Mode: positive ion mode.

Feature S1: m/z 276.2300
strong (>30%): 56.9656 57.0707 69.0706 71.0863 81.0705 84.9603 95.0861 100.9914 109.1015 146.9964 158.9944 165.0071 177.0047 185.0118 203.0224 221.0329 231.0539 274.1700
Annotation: Fragments with one fitting formula: 109.1015 C8H13+, 95.0861 C7H11+, 81.0705 C6H9+, 71.0863 C5H11+, 69.0706 C5H9+. Formula: undetermined. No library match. tR 1728 s.

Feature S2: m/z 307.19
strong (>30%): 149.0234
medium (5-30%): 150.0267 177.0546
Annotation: Formula: undetermined. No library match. tR 1726 s.

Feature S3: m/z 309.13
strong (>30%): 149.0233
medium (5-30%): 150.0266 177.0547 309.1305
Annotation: Formula: undetermined. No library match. tR 1731 s.

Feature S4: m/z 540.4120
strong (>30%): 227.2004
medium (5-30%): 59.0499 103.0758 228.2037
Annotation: Fragments with one fitting formula: 103.0758 C5H11O2+, 59.0499 C3H7O+. Formula: undetermined. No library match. tR 1728 s.

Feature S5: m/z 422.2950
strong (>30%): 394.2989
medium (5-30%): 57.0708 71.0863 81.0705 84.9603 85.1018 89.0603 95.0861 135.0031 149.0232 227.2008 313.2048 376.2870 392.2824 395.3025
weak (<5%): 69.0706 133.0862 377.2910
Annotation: Fragments with one fitting formula: 95.0861 C7H11+, 89.0603 C4H9O2+, 85.1018 C6H13+, 81.0705 C6H9+, 71.0863 C5H11+. Commonly read as 89.0603 (polyethylene glycol unit), though other structures fit. Formula: undetermined. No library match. tR 1729 s.

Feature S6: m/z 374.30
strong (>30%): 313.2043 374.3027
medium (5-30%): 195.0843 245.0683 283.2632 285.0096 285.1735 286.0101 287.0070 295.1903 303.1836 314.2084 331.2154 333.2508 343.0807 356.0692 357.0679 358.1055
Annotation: Formula: undetermined. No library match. tR 1728 s.

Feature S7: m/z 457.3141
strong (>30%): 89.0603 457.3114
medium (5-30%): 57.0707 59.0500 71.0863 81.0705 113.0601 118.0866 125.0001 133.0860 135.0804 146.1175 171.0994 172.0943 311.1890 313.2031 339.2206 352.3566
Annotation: Fragments with one fitting formula: 118.0866 C5H12NO2+, 113.0601 C6H9O2+, 89.0603 C4H9O2+, 81.0705 C6H9+, 71.0863 C5H11+, 59.0500 C3H7O+, 57.0707 C4H9+. Commonly read as 89.0603 (polyethylene glycol unit), though other structures fit. Formula: undetermined. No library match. tR 1728 s.

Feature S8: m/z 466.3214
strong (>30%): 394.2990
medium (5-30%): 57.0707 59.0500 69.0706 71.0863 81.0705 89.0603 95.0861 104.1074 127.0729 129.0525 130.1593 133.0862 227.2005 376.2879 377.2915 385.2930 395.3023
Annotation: Fragments with one fitting formula: 133.0862 C6H13O3+, 130.1593 C8H20N+, 104.1074 C5H14NO+, 95.0861 C7H11+, 89.0603 C4H9O2+, 81.0705 C6H9+, 71.0863 C5H11+, 69.0706 C5H9+, 59.0500 C3H7O+. Commonly read as 89.0603 (polyethylene glycol unit), though other structures fit. Formula: undetermined. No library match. tR 1727 s.

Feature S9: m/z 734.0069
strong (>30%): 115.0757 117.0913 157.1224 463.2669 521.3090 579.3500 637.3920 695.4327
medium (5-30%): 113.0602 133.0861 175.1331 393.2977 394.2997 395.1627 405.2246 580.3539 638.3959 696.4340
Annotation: Fragments with one fitting formula: 133.0861 C6H13O3+, 117.0913 C6H13O2+, 115.0757 C6H11O2+, 113.0602 C6H9O2+. Commonly read as 133.0861 (polyethylene glycol unit), though other structures fit. Formula: undetermined. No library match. tR 1726 s.

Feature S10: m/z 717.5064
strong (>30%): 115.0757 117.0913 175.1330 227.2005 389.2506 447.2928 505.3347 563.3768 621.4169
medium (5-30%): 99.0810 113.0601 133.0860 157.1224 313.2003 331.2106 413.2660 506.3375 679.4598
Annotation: Fragments with one fitting formula: 117.0913 C6H13O2+, 115.0757 C6H11O2+, 113.0601 C6H9O2+, 99.0810 C6H11O+. Formula: undetermined. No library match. tR 1727 s.

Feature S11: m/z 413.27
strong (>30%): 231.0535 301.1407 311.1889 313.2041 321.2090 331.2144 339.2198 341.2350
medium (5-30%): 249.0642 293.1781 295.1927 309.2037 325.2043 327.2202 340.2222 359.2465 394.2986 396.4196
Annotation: Formula: undetermined. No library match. tR 1730 s.

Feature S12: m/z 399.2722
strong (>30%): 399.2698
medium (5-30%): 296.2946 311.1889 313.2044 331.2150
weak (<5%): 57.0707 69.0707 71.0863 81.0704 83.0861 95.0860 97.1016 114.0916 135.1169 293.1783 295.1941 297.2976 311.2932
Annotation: Fragments with one fitting formula: 135.1169 C10H15+, 114.0916 C6H12NO+, 97.1016 C7H13+, 95.0860 C7H11+, 83.0861 C6H11+, 81.0704 C6H9+, 71.0863 C5H11+, 69.0707 C5H9+. Formula: undetermined. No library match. tR 1730 s.

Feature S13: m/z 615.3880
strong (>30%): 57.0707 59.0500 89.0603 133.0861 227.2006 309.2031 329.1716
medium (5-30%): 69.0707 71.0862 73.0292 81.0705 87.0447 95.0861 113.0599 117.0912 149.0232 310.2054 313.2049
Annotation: Fragments with one fitting formula: 133.0861 C6H13O3+, 117.0912 C6H13O2+, 113.0599 C6H9O2+, 95.0861 C7H11+, 89.0603 C4H9O2+, 87.0447 C4H7O2+, 81.0705 C6H9+, 73.0292 C3H5O2+, 71.0862 C5H11+, 69.0707 C5H9+, 59.0500 C3H7O+, 57.0707 C4H9+. Commonly read as 133.0861 (polyethylene glycol unit), 89.0603 (polyethylene glycol unit), though other structures fit. Formula: undetermined. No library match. tR 1730 s.

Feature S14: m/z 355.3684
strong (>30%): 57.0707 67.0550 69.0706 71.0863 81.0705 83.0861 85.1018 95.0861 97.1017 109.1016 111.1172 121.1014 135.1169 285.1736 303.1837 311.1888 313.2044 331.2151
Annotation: Fragments with one fitting formula: 135.1169 C10H15+, 121.1014 C9H13+, 111.1172 C8H15+, 109.1016 C8H13+, 97.1017 C7H13+, 95.0861 C7H11+, 85.1018 C6H13+, 83.0861 C6H11+, 81.0705 C6H9+, 71.0863 C5H11+, 69.0706 C5H9+, 67.0550 C5H7+. Formula: undetermined. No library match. tR 1723 s.

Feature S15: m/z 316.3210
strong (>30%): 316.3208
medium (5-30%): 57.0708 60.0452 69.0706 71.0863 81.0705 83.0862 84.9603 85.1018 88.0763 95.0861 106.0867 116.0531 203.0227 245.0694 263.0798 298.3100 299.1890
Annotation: Fragments with one fitting formula: 106.0867 C4H12NO2+, 95.0861 C7H11+, 88.0763 C4H10NO+, 85.1018 C6H13+, 83.0862 C6H11+, 81.0705 C6H9+, 71.0863 C5H11+, 69.0706 C5H9+, 60.0452 C2H6NO+. Formula: undetermined. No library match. tR 1725 s.

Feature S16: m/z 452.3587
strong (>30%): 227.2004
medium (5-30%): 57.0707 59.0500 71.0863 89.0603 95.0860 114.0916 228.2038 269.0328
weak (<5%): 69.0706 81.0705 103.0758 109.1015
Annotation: Fragments with one fitting formula: 114.0916 C6H12NO+, 95.0860 C7H11+, 89.0603 C4H9O2+, 71.0863 C5H11+, 59.0500 C3H7O+, 57.0707 C4H9+. Formula: undetermined. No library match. tR 1729 s.

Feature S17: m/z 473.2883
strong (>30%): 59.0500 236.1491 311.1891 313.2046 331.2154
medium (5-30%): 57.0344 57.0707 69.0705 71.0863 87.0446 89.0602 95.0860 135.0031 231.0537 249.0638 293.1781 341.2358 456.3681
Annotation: Fragments with one fitting formula: 95.0860 C7H11+, 89.0602 C4H9O2+, 87.0446 C4H7O2+, 71.0863 C5H11+, 69.0705 C5H9+, 59.0500 C3H7O+, 57.0707 C4H9+. Formula: undetermined. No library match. tR 1726 s.

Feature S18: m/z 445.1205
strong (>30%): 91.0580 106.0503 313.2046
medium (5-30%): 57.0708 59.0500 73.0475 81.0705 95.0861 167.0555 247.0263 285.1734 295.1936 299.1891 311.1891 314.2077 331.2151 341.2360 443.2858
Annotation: Fragments with one fitting formula: 106.0503 C3H8NO3+, 95.0861 C7H11+, 81.0705 C6H9+, 59.0500 C3H7O+. Formula: undetermined. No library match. tR 1723 s.

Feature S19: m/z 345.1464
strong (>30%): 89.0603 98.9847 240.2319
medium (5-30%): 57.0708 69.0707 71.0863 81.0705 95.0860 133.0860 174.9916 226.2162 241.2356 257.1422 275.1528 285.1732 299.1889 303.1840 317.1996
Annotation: Fragments with one fitting formula: 95.0860 C7H11+, 89.0603 C4H9O2+, 81.0705 C6H9+, 71.0863 C5H11+, 69.0707 C5H9+. Commonly read as 89.0603 (polyethylene glycol unit), though other structures fit. Formula: undetermined. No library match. tR 1723 s.

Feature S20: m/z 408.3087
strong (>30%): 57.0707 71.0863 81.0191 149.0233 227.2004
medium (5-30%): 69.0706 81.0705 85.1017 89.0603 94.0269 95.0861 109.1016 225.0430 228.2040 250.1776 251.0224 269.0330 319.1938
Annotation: Fragments with one fitting formula: 109.1016 C8H13+, 95.0861 C7H11+, 89.0603 C4H9O2+, 85.1017 C6H13+, 81.0705 C6H9+, 71.0863 C5H11+, 69.0706 C5H9+. Commonly read as 89.0603 (polyethylene glycol unit), though other structures fit. Formula: undetermined. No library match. tR 1729 s.

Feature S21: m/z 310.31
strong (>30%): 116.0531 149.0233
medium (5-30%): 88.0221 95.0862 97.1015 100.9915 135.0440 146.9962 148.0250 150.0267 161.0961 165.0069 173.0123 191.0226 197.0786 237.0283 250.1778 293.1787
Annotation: Fragments with one fitting formula: 97.1015 C7H13+, 95.0862 C7H11+. Formula: undetermined. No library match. tR 1727 s.

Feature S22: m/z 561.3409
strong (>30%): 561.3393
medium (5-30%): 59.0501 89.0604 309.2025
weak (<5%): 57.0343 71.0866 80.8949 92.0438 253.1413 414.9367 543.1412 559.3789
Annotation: Fragments with one fitting formula: 89.0604 C4H9O2+, 57.0343 C3H5O+. Commonly read as 89.0604 (polyethylene glycol unit), though other structures fit. Formula: undetermined. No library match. tR 1722 s.

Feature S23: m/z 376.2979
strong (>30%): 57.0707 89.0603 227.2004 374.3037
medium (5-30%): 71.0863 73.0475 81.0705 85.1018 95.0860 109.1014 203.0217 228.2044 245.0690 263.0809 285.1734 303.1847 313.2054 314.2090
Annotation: Fragments with one fitting formula: 109.1014 C8H13+, 95.0860 C7H11+, 89.0603 C4H9O2+, 85.1018 C6H13+, 81.0705 C6H9+, 71.0863 C5H11+, 57.0707 C4H9+. Commonly read as 89.0603 (polyethylene glycol unit), though other structures fit. Formula: undetermined. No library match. tR 1722 s.

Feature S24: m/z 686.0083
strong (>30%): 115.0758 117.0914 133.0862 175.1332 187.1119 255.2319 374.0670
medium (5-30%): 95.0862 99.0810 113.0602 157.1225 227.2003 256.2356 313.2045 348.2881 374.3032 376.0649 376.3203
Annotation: Fragments with one fitting formula: 133.0862 C6H13O3+, 117.0914 C6H13O2+, 115.0758 C6H11O2+, 113.0602 C6H9O2+, 99.0810 C6H11O+, 95.0862 C7H11+. Commonly read as 133.0862 (polyethylene glycol unit), though other structures fit. Formula: undetermined. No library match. tR 1722 s.

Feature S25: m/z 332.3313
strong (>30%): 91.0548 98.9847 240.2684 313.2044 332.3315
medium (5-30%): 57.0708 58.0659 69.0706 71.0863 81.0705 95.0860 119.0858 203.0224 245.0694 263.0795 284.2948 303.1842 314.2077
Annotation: Fragments with one fitting formula: 119.0858 C9H11+, 95.0860 C7H11+, 91.0548 C7H7+, 81.0705 C6H9+, 71.0863 C5H11+, 69.0706 C5H9+, 58.0659 C3H8N+. Commonly read as 91.0548 (benzyl or tropylium), though other structures fit. Formula: undetermined. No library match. tR 1726 s.

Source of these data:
Organism or sample type: Theonella swinhoei
Instrument: Q Exactive
Preparation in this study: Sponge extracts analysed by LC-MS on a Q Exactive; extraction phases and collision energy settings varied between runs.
Data set: Theonella swinhoei (white chemotype)
